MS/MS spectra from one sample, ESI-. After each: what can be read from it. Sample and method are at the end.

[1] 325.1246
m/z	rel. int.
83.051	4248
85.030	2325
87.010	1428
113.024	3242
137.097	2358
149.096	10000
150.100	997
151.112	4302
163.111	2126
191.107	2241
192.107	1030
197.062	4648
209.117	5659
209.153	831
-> No formula scored well. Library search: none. Retention 395 s. CE 15.

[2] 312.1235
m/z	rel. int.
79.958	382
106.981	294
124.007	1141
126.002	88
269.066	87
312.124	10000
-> Candidate ion formulas, none certain: C10H22N3O6S-, score 0.20. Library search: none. Retention 419 s. CE 15.

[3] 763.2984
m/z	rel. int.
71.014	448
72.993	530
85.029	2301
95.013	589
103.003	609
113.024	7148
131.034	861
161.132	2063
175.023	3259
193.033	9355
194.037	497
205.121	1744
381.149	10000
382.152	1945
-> No formula scored well. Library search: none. Retention 435 s. CE 15.

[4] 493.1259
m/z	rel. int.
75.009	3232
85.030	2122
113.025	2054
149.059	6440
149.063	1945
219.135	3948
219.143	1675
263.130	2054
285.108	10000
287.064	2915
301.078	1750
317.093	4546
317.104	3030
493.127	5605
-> Losses from the precursor: C6H8O6 to 317.093. No formula scored well. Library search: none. Retention 304 s. CE 15.

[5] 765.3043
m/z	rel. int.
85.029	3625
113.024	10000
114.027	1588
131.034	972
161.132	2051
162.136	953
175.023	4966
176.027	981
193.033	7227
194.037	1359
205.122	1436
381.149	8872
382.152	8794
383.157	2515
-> No formula scored well. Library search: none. Retention 436 s. CE 15.

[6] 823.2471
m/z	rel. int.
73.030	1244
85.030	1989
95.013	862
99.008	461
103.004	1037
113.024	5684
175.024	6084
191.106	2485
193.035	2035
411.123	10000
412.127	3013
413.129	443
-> The ion at 411.123 would be the monomer if this is a proton-bound dimer. No formula scored well. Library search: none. Retention 281 s. CE 15.

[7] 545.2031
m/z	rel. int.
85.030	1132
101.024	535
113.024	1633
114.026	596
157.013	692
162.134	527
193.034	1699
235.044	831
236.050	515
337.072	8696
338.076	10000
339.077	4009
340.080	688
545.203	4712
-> No formula scored well. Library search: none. Retention 403 s. CE 15.

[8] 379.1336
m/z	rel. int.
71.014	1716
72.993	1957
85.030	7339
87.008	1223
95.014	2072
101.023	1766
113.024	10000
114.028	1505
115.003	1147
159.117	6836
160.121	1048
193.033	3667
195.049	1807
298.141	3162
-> No formula scored well. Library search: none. Retention 423 s. CE 15.

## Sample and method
Mass spectrometer: Waters SYNAPT G2-S
